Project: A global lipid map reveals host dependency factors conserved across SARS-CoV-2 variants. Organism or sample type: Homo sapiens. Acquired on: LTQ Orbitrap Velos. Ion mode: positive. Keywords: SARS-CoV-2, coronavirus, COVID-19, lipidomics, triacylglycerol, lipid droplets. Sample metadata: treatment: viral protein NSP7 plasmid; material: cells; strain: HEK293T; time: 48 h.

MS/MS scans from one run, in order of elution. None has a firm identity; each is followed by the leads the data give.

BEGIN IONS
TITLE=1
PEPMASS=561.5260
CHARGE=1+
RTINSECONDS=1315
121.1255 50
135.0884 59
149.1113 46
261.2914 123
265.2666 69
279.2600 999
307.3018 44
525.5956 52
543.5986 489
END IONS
Ion formula probably C37H69O3+. A better scan would help confirm this. Much of the strong signal is not assigned to this ion.

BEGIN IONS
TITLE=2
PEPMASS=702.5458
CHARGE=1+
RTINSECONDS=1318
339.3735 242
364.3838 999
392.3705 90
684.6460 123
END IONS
Ion formula C39H77NO7P+; adduct and structure open. A better scan would help confirm this. Much of the strong signal is not assigned to this ion.

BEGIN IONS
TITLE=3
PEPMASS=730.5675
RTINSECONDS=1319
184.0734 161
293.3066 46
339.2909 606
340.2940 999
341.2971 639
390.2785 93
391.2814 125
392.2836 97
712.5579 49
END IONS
Ion formula probably C41H79NO7P+. What was isolated is the M+2 isotope of that ion.

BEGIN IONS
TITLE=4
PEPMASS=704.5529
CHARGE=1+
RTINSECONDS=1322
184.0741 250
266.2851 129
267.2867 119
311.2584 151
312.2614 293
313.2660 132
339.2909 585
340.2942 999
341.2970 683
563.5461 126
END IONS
Ion formula probably C39H77NO7P+. What was isolated is the M+2 isotope of that ion.

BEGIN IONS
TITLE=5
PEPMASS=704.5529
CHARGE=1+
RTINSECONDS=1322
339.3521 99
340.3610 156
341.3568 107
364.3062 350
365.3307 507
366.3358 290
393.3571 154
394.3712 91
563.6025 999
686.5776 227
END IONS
Ion formula probably C39H77NO7P+. What was isolated is the M+2 isotope of that ion. (p = 0.67)

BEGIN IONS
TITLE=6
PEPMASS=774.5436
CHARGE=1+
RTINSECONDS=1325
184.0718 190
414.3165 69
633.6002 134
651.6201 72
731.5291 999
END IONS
Ion formula probably C43H78NNaO7P+. A better scan would help confirm this.

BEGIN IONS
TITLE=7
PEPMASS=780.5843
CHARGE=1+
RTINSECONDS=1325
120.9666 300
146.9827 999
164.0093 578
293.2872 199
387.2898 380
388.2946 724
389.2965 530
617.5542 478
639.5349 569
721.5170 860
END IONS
Unknown.

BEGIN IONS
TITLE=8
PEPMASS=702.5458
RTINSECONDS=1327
311.2636 93
339.2979 334
364.2626 999 C18H39NO4P+
390.2558 61
392.2960 397
684.5729 194
END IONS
C39H77NO7P+; most likely C39H76NO7P as [M+H]+. No structure assigned. Likely class: Glycerophospholipids. (p = 0.80)

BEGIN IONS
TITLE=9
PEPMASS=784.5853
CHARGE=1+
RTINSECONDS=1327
146.9826 999 C2H5NaO4P+
441.2400 49 C21H39NaO6P+
579.5381 438 C37H71O4+
601.5201 470 C37H70NaO4+
725.5132 180 C39H75NaO8P+
784.5873 72 precursor
END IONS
Ion formula probably C42H84NNaO8P+. Likely class: Glycerophospholipids. (p = 0.63)

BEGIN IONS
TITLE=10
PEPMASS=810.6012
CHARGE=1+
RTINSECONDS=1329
146.9826 999 C2H5NaO4P+
605.5541 440 C39H73O4+
627.5360 667
751.5289 250 C41H77NaO8P+
810.6033 114 precursor
END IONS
Ion formula C44H86NNaO8P+; adduct and structure open. A better scan would help confirm this. (p = 0.92)

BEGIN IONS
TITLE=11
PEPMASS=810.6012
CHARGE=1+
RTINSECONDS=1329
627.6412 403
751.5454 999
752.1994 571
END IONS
Ion formula C44H86NNaO8P+; adduct and structure open. A better scan would help confirm this.

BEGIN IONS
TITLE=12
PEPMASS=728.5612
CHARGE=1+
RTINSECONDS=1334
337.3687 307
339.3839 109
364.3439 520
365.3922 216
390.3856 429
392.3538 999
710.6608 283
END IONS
Ion formula probably C41H79NO7P+. A better scan would help confirm this.

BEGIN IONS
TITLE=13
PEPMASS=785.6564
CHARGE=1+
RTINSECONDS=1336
184.0453 999
725.5048 202
726.5359 124
767.6443 136 C45H88N2O5P+
END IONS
Probably SM 40:2;O2, C45H89N2O6P, as [M+H]+. (p = 0.85)

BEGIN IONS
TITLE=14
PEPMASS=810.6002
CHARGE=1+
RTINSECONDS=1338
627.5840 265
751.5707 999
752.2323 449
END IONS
Ion formula probably C44H86NNaO8P+. A better scan would help confirm this.

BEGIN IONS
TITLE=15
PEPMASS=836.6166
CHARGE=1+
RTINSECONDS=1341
146.9824 999 C2H5NaO4P+
184.0741 100
467.2552 50 C23H41NaO6P+
631.5687 418
653.5505 685
777.5434 180 C43H79NaO8P+
836.6174 68 precursor
END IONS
C46H88NNaO8P+; most likely C46H88NO8P as [M+Na]+. No structure assigned. Likely class: Glycerophospholipids. A better scan would help confirm this. (p = 0.82)
